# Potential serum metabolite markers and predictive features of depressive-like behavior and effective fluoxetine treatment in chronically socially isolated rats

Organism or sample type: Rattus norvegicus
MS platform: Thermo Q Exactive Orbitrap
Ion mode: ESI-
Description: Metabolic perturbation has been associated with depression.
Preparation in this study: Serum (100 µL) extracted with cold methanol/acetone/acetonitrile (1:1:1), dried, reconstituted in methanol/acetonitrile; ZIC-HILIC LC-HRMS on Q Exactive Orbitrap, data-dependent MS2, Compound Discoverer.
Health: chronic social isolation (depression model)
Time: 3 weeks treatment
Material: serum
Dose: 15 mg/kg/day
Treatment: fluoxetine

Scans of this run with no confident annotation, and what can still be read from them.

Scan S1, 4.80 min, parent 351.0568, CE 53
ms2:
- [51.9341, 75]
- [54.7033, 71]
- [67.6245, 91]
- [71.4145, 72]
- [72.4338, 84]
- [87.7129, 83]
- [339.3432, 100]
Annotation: Ion formula probably C12H15O12-. Another ion of the same compound would help confirm this. Some main peaks are unassigned, so the spectrum may be mixed.

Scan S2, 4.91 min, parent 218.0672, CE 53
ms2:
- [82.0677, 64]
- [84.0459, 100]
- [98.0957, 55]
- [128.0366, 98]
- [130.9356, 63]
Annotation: Ion formula probably C8H12NO6-. Estimated probability 0.52.
Peak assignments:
128.0366: C5H6NO3- (loss of C3H6O3)
84.0459: C4H6NO-
Candidates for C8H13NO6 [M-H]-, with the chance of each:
CC(=O)NC1C(=O)OC(CO)C(O)C1O (0.37)
none of these (0.63)

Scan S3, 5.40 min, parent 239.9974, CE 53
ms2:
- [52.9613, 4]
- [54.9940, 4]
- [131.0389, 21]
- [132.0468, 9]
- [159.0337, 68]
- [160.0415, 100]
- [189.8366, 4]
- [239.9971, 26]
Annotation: Ion formula probably C9H6NO5S-. Estimated probability 0.81.
Peak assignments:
239.9971: C9H6NO5S- (precursor)
160.0415: C9H6NO2- (loss of SO3)
159.0337: C9H5NO2-•
132.0468: C8H6NO-
131.0389: C8H5NO-•

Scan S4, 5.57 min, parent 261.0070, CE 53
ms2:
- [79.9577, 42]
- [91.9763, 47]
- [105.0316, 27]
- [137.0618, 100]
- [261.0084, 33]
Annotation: Ion formula probably C9H9O7S-. Estimated probability 0.50.
Peak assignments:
261.0084: C9H9O7S- (precursor)
137.0618: C8H9O2-
Candidates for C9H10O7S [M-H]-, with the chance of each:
Dihydro caffeic acid 3-O-sulfate, O=C(O)CCc1ccc(O)c(OS(=O)(=O)O)c1 (0.11)
none of these (0.89)

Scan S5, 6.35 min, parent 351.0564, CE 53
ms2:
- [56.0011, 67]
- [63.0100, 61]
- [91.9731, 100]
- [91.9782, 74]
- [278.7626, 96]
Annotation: Likely inorganic or metal-containing ion. Estimated probability 0.65.

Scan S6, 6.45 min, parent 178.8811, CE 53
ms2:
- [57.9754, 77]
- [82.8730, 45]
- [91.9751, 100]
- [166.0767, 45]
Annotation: Likely inorganic or metal-containing ion. Estimated probability 0.65.

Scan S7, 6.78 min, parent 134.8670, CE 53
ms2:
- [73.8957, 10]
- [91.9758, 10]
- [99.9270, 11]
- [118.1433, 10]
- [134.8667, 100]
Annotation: Likely inorganic or metal-containing ion. Estimated probability 0.65.

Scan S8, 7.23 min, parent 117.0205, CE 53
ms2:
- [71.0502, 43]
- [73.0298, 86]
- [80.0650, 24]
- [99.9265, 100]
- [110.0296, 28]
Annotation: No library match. No formula scored well. The spectrum may be mixed.

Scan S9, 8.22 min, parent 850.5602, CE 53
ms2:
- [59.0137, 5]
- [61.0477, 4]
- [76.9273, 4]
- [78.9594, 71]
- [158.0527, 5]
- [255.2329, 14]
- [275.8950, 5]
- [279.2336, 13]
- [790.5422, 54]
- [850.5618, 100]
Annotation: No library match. No formula scored well. Mass differences fit C2H4O2 to 790.5422.

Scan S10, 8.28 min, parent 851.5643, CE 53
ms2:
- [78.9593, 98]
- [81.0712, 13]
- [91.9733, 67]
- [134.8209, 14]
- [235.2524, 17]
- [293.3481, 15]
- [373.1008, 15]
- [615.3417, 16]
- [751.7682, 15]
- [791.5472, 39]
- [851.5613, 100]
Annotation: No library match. No formula scored well. Mass differences fit C2H4O2 to 791.5472.

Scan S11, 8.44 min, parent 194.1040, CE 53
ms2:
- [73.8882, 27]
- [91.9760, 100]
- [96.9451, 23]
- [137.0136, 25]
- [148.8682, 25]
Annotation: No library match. Ranked ion formulas (unconfirmed): C8H20NS2- (33% of fragment height).

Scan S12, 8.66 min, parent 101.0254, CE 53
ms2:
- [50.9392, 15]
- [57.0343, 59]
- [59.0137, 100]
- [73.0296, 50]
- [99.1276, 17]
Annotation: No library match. No formula scored well.

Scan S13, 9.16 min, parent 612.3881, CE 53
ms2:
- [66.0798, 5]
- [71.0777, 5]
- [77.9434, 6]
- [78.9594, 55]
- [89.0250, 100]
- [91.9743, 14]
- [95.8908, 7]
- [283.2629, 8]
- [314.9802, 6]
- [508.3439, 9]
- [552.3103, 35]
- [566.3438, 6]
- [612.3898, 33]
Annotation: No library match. No formula scored well. The spectrum may be mixed.

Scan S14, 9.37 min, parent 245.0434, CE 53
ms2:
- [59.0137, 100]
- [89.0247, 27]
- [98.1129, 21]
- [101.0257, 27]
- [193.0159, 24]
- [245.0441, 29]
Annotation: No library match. Ranked ion formulas (unconfirmed): C6H14O8P- (51% of fragment height).

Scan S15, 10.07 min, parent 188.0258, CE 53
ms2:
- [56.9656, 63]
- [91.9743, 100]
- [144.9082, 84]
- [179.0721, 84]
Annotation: Likely inorganic or metal-containing ion. Estimated probability 0.65.

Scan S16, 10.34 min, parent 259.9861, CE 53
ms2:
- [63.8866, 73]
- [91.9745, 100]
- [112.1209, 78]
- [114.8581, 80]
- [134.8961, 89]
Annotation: Likely inorganic or metal-containing ion. Estimated probability 0.65.

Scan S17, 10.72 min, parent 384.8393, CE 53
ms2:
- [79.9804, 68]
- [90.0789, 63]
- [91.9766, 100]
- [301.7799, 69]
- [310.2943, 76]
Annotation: Likely inorganic or metal-containing ion. Estimated probability 0.65.

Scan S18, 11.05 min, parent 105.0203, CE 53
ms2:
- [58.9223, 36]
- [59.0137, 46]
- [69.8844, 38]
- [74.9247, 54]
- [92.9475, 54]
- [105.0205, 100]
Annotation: Likely inorganic or metal-containing ion. Estimated probability 0.65.

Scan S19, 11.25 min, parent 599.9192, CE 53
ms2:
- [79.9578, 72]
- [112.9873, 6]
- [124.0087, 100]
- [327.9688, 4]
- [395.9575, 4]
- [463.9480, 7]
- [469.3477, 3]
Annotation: Likely inorganic or metal-containing ion. Estimated probability 0.80.
